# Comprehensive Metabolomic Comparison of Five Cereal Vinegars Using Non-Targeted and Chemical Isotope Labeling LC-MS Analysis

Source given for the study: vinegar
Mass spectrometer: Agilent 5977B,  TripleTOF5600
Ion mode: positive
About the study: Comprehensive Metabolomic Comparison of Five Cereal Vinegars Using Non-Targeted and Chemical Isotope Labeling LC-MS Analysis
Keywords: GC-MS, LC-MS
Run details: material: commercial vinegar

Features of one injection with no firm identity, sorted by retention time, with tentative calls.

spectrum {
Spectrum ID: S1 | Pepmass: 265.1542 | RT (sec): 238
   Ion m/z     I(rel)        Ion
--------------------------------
   55.0559          5
   72.0845          6
   73.0662         14
   77.0392         10    C6H5+
   91.0525          4
   93.0688          4    C7H9+
  103.0536         28    C8H7+
  120.0802        100  C8H10N+
  133.0873          5
  265.1526          6 precursor
}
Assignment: Likely Phenylalanylvaline, CC(C)C(NC(=O)C(N)Cc1ccccc1)C(=O)O or a close isomer (C14H20N2O3, [M+H]+). Class: Carboxylic acids and derivatives. (p = 0.82).
Possible structures for C14H20N2O3 [M+H]+ (probability): Phenylalanylvaline, CC(C)C(NC(=O)C(N)Cc1ccccc1)C(=O)O: 38% | not listed: 62%

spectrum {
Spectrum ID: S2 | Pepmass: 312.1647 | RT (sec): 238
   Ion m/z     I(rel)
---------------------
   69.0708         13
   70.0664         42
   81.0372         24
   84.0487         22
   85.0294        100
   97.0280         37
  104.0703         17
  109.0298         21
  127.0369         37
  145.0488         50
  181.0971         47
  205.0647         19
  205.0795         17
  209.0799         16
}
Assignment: Small ions: 104.0703 C4H10NO2+, 85.0294 C4H5O2+, 70.0664 C4H8N+, 69.0708 C5H9+. Commonly read as 70.0664 (proline immonium), though other structures fit.

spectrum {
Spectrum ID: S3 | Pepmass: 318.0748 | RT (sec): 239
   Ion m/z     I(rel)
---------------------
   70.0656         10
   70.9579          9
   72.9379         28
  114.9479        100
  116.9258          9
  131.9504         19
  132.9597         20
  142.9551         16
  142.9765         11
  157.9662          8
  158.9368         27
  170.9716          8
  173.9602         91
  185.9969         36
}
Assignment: Small ions: 70.0656 C4H8N+.

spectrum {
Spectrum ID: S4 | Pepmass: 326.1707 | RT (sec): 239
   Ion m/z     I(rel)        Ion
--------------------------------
   70.0672        100
   72.0827         19
   84.0457         36  C4H6NO+
  118.0868          9 C5H12NO2+
  181.0973         77 C9H13N2O2+
  209.0923         41 C10H13N2O3+
  215.1387         13 C10H19N2O3+
  229.1542          4 C11H21N2O3+
}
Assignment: Ion formula C15H24N3O5+; adduct and structure open. (p = 1.00).
Possible structures (probability): Glu-Pro-Val, CC(C)C(NC(=O)C1CCCN1C(=O)C(N)CCC(=O)O)C(=O)O as [M+H-H2O]+: 17% | CC(C)C(NC(=O)C1CCCN1C(=O)C1CCC(=O)N1)C(=O)O as [M+H]+ (in silico): 5% | CCCC(NC(=O)C1CCCN1C(=O)C1CCC(=O)N1)C(=O)O as [M+H]+ (in silico): 3% | not listed: 75%

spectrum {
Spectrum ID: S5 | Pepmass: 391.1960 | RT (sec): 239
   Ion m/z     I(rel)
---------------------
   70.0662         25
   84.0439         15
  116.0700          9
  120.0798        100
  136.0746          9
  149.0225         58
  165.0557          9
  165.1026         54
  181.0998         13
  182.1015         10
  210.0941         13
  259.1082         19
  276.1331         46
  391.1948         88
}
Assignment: Small ions: 116.0700 C5H10NO2+, 84.0439 C4H6NO+, 70.0662 C4H8N+. Commonly read as 70.0662 (proline immonium), though other structures fit.

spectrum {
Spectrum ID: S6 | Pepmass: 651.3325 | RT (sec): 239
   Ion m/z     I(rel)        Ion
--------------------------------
   70.0667          9
   72.0820          7  C4H10N+
  118.0857         22 C5H12NO2+
  181.0972         41 C9H13N2O2+
  209.0918         53 C10H13N2O3+
  215.1391          6 C10H19N2O3+
  280.1693          5 C19H22NO+
  308.1588          6
  326.1702        100
}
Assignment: Ion formula probably C30H47N6O10+. This ion alone may not settle the call. (p = 0.85)

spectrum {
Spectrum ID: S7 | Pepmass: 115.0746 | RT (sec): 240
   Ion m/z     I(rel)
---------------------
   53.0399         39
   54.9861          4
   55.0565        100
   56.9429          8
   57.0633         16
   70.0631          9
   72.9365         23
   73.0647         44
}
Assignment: Ion formula probably C6H11O2+. This ion alone may not settle the call. Much of the strong signal is not assigned to this ion.

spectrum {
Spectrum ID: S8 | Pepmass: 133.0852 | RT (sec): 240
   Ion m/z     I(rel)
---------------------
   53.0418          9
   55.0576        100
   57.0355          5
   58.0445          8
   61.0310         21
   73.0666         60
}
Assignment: Likely formula C6H12O3 ([M+H]+, ion C6H13O3+). Much of the strong signal is not assigned to this ion.

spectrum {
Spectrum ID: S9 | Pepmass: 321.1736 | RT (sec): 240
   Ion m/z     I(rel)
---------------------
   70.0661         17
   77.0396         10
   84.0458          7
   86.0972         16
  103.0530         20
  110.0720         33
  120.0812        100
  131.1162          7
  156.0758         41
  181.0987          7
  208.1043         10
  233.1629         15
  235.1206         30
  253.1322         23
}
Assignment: Small ions: 120.0812 C8H10N+, 86.0972 C5H12N+, 77.0396 C6H5+, 70.0661 C4H8N+. Commonly read as 120.0812 (phenylalanine immonium), 86.0972 (leucine or isoleucine immonium), 70.0661 (proline immonium), though other structures fit.

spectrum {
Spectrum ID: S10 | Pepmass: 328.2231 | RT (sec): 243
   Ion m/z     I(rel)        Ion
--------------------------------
   70.0670         24
   72.0821         14  C4H10N+
   86.0970         52  C5H12N+
  116.0701         33 C5H10NO2+
  154.0737         10
  185.1619         53
  195.1484          8 C11H19N2O+
  199.1066         17 C9H15N2O3+
  212.1277          9 C11H18NO3+
  213.1574         18
  222.1561         11
  223.1458         13 C12H19N2O2+
  269.1482        100 C13H21N2O4+
  311.1745         16
}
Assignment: Ion formula probably C16H30N3O4+. (p = 0.66).
Possible structures for C16H29N3O4 [M+H]+ (probability): Ile-Val-Pro, CCC(C)C(N)C(=O)NC(C(=O)N1CCCC1C(=O)O)C(C)C: 13% | Leu-Val-Pro, CC(C)CC(N)C(=O)NC(C(=O)N1CCCC1C(=O)O)C(C)C: 13% | Val-Ile-Pro, CCC(C)C(NC(=O)C(N)C(C)C)C(=O)N1CCCC1C(=O)O: 8% | Val-Leu-Pro, CC(C)CC(NC(=O)C(N)C(C)C)C(=O)N1CCCC1C(=O)O: 6% | not listed: 60%

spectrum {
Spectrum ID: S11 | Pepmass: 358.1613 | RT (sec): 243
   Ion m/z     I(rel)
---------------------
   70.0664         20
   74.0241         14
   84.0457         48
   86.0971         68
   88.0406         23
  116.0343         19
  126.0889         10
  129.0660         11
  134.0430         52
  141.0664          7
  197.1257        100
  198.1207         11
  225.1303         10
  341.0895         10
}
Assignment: Small ions: 116.0343 C4H6NO3+, 88.0406 C3H6NO2+, 86.0971 C5H12N+, 84.0457 C4H6NO+, 74.0241 C2H4NO2+. Commonly read as 86.0971 (leucine or isoleucine immonium), 84.0457 (glutamate or glutamine fragment), though other structures fit.

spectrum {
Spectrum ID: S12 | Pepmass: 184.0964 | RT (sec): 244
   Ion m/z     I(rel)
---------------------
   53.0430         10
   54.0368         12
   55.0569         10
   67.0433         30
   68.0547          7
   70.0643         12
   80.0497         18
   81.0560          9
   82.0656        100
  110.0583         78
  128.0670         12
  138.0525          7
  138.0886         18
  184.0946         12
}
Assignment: Ion formula probably C9H14NO3+. The call may need more than this one scan.

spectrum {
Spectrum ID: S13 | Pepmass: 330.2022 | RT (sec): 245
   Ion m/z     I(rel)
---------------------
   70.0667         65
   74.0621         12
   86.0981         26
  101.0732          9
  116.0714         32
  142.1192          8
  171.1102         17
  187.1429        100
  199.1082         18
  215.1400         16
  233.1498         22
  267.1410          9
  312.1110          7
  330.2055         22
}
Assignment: Ion formula probably C15H28N3O5+. The call may need more than this one scan.

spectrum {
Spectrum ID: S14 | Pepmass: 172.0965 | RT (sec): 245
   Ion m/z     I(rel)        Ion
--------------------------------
   55.0571         18
   56.0522         32
   58.0673         15
   69.0711          5    C5H9+
   70.0668         23
   82.0666         20
   96.0820          5  C6H10N+
   98.0972        100  C6H12N+
  126.0915         93 C7H12NO+
  154.0873          7 C8H12NO2+
  172.0969          6 precursor
}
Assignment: Likely formula C8H13NO3 ([M+H]+, ion C8H14NO3+). (p = 0.86)

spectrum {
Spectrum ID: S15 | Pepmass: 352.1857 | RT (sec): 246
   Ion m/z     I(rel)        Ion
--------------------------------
   69.0700         17    C5H9+
   84.0463         28
   86.0973        100  C5H12N+
  120.0800         75  C8H10N+
  136.0748         70 C8H10NO+
  165.0553         46  C9H9O3+
  166.0842         46
  182.0815         68 C9H12NO3+
  193.0935         37
  236.0513         16
  239.1019         62 C11H15N2O4+
  249.1680         50
  301.1833         16
  352.1863         25 precursor
}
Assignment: Tentatively Ile-Gly-Tyr, CCC(C)C(N)C(=O)NCC(=O)NC(Cc1ccc(O)cc1)C(=O)O or a related isomer (C17H25N3O5, [M+H]+). (p = 0.51).
Possible structures for C17H25N3O5 [M+H]+ (probability): Ile-Gly-Tyr, CCC(C)C(N)C(=O)NCC(=O)NC(Cc1ccc(O)cc1)C(=O)O: 42% | Leu-Gly-Tyr, CC(C)CC(N)C(=O)NCC(=O)NC(Cc1ccc(O)cc1)C(=O)O: 14% | Gly-Leu-Tyr, CC(C)CC(NC(=O)CN)C(=O)NC(Cc1ccc(O)cc1)C(=O)O: 9% | not listed: 35%

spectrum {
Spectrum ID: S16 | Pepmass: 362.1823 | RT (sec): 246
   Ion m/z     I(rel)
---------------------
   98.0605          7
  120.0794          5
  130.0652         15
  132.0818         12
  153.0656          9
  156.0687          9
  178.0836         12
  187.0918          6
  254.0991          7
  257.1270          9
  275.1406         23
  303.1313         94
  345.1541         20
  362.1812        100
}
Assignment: Small ions: 132.0818 C9H10N+, 130.0652 C9H8N+. Commonly read as 130.0652 (indole methylene), though other structures fit.

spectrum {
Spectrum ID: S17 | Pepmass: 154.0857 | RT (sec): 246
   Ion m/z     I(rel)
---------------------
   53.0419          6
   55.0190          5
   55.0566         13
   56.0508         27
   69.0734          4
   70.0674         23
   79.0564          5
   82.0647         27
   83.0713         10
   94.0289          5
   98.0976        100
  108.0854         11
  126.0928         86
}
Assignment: Ion formula C8H12NO2+; adduct and structure open. This ion alone may not settle the call.

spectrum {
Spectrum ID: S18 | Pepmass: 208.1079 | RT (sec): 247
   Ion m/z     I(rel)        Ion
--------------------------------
   51.0287          7
   55.0209          8
   65.0414          8
   77.0399         45    C6H5+
   78.0462          6
   80.0506         20   C5H6N+
   81.0350         15
   91.0536         33    C7H7+
   93.0680         13
  103.0532         19    C8H7+
  121.0662         15
  130.0661         10   C9H8N+
  148.0734        100
  149.0585         75 C7H7N3O+•
}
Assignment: Likely formula C10H13N3O2 ([M+H]+, ion C10H14N3O2+). (p = 0.77)

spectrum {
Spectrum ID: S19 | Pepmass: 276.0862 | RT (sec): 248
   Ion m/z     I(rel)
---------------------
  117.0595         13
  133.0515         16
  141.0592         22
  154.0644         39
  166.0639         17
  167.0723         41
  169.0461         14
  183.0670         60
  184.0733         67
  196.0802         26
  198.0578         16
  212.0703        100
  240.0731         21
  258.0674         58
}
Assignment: Losses from the precursor: CH2O2 + H2O to 212.0703.

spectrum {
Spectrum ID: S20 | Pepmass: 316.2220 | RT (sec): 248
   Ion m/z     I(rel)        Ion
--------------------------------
   70.0664         35   C4H8N+
   84.0463         12
   86.0978        100
  116.0705         36 C5H10NO2+
  126.0923         13 C7H12NO+
  128.1140         11
  144.1036         22
  173.1283         91 C8H17N2O2+
  182.0902         10
  199.1810         46 C11H23N2O+
  201.1271         11 C14H17O+
  203.1447         14 C14H19O+
  270.1458         10
  298.1138         17
}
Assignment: Ion formula probably C15H30N3O4+. The call may need more than this one scan. (p = 0.68)

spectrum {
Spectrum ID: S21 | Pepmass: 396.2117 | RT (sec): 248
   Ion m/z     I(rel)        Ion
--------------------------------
   86.0941          7
   86.1009          8
  101.0687          9
  142.1228         20 C8H16NO+
  143.1190          8 C7H15N2O+
  165.0499          5 C4H9N2O5+
  182.0826          9 C9H12NO3+
  187.1445        100 C9H19N2O2+
  215.1411         11 C13H17N3+•
  279.0973         12 C13H15N2O5+
  285.0973          6
  297.1051          5
  378.1635         13
  396.2171          5 precursor
}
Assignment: Likely formula C19H29N3O6 ([M+H]+, ion C19H30N3O6+). Class: Polypeptides. (p = 0.92).
Possible structures for C19H29N3O6 [M+H]+ (probability): Thr-Leu-Tyr, CC(C)CC(NC(=O)C(N)C(C)O)C(=O)NC(Cc1ccc(O)cc1)C(=O)O: 27% | Thr-Ile-Tyr, CCC(C)C(NC(=O)C(N)C(C)O)C(=O)NC(Cc1ccc(O)cc1)C(=O)O: 11% | not listed: 62%

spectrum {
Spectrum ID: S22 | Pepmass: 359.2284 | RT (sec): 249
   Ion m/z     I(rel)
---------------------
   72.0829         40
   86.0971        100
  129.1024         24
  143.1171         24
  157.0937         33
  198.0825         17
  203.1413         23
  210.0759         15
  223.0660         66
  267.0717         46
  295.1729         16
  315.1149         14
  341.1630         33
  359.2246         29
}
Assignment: Ion formula probably C16H31N4O5+.

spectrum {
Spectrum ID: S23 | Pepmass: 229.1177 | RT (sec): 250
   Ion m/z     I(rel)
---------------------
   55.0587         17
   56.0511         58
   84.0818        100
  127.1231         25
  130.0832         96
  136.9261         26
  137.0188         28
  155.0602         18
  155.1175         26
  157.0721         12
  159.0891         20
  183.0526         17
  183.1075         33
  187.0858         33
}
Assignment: Likely formula C10H16N2O4 ([M+H]+, ion C10H17N2O4+).

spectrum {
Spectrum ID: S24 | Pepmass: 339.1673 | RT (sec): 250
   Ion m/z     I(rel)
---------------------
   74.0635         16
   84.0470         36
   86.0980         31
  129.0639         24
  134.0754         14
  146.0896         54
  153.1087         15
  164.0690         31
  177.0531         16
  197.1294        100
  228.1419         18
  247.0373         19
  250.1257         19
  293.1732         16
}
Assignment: Not annotated.

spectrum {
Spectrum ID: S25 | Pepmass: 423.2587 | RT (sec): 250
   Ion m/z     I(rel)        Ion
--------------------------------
   70.0672         23
   86.0946          5
  116.0701         10 C5H10NO2+
  182.0798          8
  183.1473         10
  208.0912          9
  211.1428          6 C11H19N2O2+
  213.1231        100 C10H17N2O3+
  225.1185          6 C6H17N4O5+
  242.1420          6
  247.1116          6 C18H15O+
  292.1421          6
  293.1114          6
  310.1334          8
}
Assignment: Likely formula C21H34N4O5 ([M+H]+, ion C21H35N4O5+). (p = 0.78).
Possible structures for C21H34N4O5 [M+H]+ (probability): CCC(C)C(N)C(=O)N1CCCC1C(=O)N1CCCC1C(=O)N1CCCC1C(=O)O (in silico): 5% | CCC(C)C(NC(=O)C1CCCN1)C(=O)N1CCCC1C(=O)N1CCCC1C(=O)O (in silico): 4% | CC(C)CC(N)C(=O)N1CCCC1C(=O)N1CCCC1C(=O)N1CCCC1C(=O)O (in silico): 3% | CC(C)CC(NC(=O)C1CCCN1)C(=O)N1CCCC1C(=O)N1CCCC1C(=O)O (in silico): 3% | not listed: 85%

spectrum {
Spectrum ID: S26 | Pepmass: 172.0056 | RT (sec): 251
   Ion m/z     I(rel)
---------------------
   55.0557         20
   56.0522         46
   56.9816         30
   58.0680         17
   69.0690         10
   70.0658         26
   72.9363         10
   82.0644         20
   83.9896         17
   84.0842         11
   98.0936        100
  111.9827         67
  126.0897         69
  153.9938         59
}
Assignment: Ion formula C6H6NO3S+; adduct and structure open. Much of the strong signal is not assigned to this ion.

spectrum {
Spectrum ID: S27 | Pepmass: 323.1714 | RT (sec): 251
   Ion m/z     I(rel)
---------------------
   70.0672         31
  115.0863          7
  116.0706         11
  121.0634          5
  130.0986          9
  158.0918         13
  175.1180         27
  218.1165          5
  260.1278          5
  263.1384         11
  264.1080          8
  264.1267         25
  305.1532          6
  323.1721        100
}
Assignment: Small ions: 116.0706 C5H10NO2+, 115.0863 C5H11N2O+.

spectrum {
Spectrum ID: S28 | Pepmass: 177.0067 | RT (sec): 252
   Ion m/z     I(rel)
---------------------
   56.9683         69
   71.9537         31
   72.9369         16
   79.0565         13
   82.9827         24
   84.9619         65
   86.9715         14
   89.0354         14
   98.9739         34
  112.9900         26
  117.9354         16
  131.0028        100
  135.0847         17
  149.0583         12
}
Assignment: Reads as inorganic or metal-containing ion. (p = 0.80)

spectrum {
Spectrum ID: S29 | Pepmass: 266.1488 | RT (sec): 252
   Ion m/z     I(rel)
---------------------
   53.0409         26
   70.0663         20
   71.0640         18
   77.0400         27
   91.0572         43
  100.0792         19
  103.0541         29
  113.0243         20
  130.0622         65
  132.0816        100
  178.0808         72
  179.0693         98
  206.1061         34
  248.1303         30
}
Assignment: Small ions: 132.0816 C9H10N+, 113.0243 C5H5O3+, 103.0541 C8H7+, 70.0663 C4H8N+. Commonly read as 70.0663 (proline immonium), though other structures fit.
